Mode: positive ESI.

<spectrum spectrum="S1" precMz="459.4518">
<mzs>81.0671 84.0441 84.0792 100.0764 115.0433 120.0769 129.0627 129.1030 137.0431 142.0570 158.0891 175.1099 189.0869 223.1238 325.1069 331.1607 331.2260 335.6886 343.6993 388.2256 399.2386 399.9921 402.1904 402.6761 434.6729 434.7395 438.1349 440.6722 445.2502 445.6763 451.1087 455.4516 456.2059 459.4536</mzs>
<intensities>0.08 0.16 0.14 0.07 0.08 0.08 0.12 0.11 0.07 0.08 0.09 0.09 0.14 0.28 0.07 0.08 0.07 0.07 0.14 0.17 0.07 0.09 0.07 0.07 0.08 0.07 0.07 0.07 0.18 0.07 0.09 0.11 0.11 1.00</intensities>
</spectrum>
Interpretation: By mass alone: 129.1030 C6H13N2O+, 100.0764 C5H10NO+, 84.0441 C4H6NO+. No confident formula. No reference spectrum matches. Elutes at 118 s.

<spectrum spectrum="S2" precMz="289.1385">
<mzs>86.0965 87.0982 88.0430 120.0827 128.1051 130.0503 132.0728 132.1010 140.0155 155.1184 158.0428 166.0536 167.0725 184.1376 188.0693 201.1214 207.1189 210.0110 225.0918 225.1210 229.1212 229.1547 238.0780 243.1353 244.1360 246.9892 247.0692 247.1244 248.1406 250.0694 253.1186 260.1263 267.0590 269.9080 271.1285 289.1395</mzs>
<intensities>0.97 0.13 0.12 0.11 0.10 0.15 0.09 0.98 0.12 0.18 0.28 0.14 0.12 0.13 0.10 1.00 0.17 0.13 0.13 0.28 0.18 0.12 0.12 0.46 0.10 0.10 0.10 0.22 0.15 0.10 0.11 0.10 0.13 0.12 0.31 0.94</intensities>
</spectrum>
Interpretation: Ion C12H21N2O6+, likely [M+H]+ of C12H20N2O6; structure open. Elutes at 121 s.
Annotated peaks: 289.1395 precursor; 271.1285 C12H19N2O5+ (H2O lost); 253.1186 C12H17N2O4+ (2 H2O lost); 243.1353 C11H19N2O4+ (CH2O2 lost); 201.1214 C9H17N2O3+ (C3H4O3 lost); 188.0693 C11H10NO2+; 155.1184 C8H15N2O+; 132.1010 C6H14NO2+; 130.0503 C5H8NO3+; 86.0965 C5H12N+

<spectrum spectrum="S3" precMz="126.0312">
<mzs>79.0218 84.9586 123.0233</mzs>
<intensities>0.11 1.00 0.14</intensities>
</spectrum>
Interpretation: Best ion formula, uncertain: C2H9NO3P+. Much of the strong signal is not assigned to this ion. Elutes at 208 s.

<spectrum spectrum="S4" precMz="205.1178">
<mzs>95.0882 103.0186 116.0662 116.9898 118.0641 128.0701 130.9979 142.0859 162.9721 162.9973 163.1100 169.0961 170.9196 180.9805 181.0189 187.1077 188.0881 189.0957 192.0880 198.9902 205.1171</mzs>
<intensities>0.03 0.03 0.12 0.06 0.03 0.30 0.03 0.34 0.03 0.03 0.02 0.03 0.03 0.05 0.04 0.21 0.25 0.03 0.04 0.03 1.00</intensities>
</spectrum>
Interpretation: Ion C8H17N2O4+, likely [M+H]+ of C8H16N2O4; structure open. This scan alone may not settle the call. Elutes at 147 s.
Annotated peaks: 205.1171 precursor; 187.1077 C8H15N2O3+ (H2O lost); 169.0961 C8H13N2O2+ (2 H2O lost); 142.0859 C7H12NO2+ (CH5NO2 lost); 128.0701 C6H10NO2+ (C2H7NO2 lost)

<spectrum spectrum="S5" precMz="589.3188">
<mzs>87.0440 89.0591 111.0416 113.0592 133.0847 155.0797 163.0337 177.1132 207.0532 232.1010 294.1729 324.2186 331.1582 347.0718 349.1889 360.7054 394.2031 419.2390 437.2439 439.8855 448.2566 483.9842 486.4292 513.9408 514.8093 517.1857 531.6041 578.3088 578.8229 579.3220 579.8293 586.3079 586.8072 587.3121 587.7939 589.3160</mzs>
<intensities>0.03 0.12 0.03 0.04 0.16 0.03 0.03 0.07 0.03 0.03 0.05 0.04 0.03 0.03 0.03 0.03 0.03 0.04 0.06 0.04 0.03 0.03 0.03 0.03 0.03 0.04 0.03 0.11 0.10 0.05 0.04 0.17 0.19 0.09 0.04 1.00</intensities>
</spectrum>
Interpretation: By mass alone: 89.0591 C4H9O2+, 87.0440 C4H7O2+. No confident formula. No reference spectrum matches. Elutes at 141 s.

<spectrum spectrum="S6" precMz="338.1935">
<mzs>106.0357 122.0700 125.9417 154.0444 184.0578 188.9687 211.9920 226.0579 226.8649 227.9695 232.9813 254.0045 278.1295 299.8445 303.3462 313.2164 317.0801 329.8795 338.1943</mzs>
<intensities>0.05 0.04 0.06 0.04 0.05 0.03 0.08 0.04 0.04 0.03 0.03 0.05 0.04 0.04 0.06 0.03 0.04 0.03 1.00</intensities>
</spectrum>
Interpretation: Composition C16H29NNaO5+; not identified further. This ion alone may not settle the call. Elutes at 161 s.

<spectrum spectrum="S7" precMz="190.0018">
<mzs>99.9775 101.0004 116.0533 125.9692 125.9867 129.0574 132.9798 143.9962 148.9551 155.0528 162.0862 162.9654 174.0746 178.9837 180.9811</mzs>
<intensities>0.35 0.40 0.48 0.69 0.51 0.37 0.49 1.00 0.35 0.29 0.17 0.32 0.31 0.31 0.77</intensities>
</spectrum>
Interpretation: Precursor loses CH2O2 to 143.9962, CH2O2 + H2O to 125.9867. No confident formula. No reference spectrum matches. Elutes at 79 s.

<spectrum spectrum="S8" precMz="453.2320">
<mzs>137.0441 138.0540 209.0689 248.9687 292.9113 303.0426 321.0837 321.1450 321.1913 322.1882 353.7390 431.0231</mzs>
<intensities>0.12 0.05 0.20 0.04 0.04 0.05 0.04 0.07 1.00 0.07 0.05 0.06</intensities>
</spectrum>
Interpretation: Ion C21H33N4O7+, likely [M+H]+ of C21H32N4O7; structure open. This scan alone may not settle the call. Elutes at 177 s.
Structure candidates for C21H32N4O7 [M+H]+, most likely first: CCCCCCCCOC(=O)CCn1cnc2c(ncn2C2OC(CO)C(O)C2O)c1=O (in silico) (15%); none of these (85%)
Annotated peaks: 321.1913 C16H25N4O3+; 321.1450 C16H21N2O5+; 209.0689 C13H9N2O+; 138.0540 C7H8NO2+; 137.0441 C4H9O5+

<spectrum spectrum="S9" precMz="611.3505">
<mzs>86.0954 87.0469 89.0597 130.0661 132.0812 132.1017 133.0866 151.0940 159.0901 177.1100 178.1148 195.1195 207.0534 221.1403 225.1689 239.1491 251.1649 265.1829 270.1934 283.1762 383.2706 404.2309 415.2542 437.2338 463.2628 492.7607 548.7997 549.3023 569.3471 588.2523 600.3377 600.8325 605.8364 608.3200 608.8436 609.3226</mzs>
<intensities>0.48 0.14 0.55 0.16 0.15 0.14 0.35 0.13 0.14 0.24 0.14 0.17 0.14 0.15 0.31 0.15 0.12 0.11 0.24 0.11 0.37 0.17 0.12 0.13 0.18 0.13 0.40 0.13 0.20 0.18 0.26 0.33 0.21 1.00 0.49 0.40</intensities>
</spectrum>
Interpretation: By mass alone: 132.0812 C9H10N+, 130.0661 C9H8N+, 89.0597 C4H9O2+, 86.0954 C5H12N+. No confident formula. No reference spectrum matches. Elutes at 142 s.

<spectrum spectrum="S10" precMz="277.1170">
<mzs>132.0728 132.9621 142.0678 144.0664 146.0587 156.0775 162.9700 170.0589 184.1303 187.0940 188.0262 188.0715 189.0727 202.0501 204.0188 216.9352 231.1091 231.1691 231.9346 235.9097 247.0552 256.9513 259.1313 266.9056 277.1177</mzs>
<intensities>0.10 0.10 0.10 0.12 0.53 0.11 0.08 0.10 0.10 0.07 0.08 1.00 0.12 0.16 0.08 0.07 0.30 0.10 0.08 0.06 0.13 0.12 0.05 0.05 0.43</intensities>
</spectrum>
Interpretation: [M+H]+ of C14H16N2O4; a weak lead is 2-(1-carboxyethylamino)-3-(1H-indol-3-yl)propanoic acid, CC(NC(Cc1c[nH]c2ccccc12)C(=O)O)C(=O)O or something close to it. Elutes at 111 s.
Annotated peaks: 277.1177 precursor; 202.0501 C11H8NO3+ (C3H9NO lost); 188.0715 C11H10NO2+ (C3H7NO2 lost); 170.0589 C11H8NO+; 146.0587 C9H8NO+; 144.0664 C6H10NO3+

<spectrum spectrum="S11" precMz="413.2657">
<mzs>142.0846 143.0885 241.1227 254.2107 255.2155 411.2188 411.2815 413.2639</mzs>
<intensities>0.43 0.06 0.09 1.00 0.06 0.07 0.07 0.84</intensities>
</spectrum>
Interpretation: Best ion formula, uncertain: C24H38NaO4+. This ion alone may not settle the call. Much of the strong signal is not assigned to this ion. Elutes at 160 s.

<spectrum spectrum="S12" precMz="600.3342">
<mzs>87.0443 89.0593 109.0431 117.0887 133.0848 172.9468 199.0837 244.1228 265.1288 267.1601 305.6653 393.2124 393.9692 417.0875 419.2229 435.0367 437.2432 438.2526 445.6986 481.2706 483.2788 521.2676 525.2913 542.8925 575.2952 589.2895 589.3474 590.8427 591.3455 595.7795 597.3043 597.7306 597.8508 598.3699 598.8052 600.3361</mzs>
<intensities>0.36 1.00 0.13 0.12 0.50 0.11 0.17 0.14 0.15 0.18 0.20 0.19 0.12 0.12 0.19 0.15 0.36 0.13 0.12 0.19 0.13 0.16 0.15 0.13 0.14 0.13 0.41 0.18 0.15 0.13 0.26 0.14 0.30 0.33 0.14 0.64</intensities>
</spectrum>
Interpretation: Best ion formula, uncertain: C30H50NO11+. This spectrum alone may not be enough to confirm it. Elutes at 141 s.

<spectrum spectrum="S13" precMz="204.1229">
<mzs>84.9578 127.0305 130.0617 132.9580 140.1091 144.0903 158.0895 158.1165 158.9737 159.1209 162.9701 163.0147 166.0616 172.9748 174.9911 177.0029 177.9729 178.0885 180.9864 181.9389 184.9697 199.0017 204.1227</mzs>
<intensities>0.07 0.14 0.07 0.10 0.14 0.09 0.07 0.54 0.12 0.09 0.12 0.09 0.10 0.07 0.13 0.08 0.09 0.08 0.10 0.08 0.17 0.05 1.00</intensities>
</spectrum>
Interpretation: Best ion formula, uncertain: C9H18NO4+. Elutes at 45 s.

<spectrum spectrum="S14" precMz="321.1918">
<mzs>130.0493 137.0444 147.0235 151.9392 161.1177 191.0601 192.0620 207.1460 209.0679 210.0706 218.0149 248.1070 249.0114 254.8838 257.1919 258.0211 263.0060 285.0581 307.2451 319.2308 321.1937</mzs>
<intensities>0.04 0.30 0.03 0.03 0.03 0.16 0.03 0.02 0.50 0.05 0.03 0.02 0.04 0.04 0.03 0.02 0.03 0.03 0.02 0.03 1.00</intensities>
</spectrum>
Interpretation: Tentatively denbufylline, CCCCn1c(=O)c2c(ncn2CC(C)=O)n(CCCC)c1=O (C16H24N4O3, [M+H]+). Elutes at 183 s.
Structure candidates for C16H24N4O3 [M+H]+, most likely first: denbufylline, CCCCn1c(=O)c2c(ncn2CC(C)=O)n(CCCC)c1=O (58%); none of these (42%)
Annotated peaks: 321.1937 precursor; 209.0679 C8H9N4O3+; 207.1460 C7H19N4O3+; 161.1177 C8H17O3+; 137.0444 C5H5N4O+; 130.0493 C5H8NO3+

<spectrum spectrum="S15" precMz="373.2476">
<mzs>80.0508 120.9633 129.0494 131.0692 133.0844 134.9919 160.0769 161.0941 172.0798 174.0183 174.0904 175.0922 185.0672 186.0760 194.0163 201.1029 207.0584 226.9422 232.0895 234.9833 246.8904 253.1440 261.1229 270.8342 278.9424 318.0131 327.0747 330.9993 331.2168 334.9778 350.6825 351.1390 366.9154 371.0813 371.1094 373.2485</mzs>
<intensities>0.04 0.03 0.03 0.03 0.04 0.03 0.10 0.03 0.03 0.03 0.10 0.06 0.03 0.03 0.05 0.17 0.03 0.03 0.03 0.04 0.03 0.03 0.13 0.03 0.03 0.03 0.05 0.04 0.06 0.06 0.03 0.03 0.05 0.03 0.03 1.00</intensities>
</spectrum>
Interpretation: Best ion formula, uncertain: C22H33N2O3+. This scan alone may not settle the call. Elutes at 181 s.

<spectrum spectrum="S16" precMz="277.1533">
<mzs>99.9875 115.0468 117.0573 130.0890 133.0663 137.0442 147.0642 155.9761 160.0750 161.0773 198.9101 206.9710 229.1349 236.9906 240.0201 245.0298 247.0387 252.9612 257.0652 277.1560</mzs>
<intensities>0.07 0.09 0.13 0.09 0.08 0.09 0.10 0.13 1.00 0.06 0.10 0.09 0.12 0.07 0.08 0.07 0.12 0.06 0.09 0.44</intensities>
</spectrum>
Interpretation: Ion C15H21N2O3+, likely [M+H]+ of C15H20N2O3; structure open. This scan alone may not settle the call. Elutes at 117 s.
Annotated peaks: 277.1560 precursor; 229.1349 C14H17N2O+ (CH4O2 lost); 160.0750 C10H10NO+

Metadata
Source: Mus musculus
Instrument: maXis
Title: CalTech murine model autism study
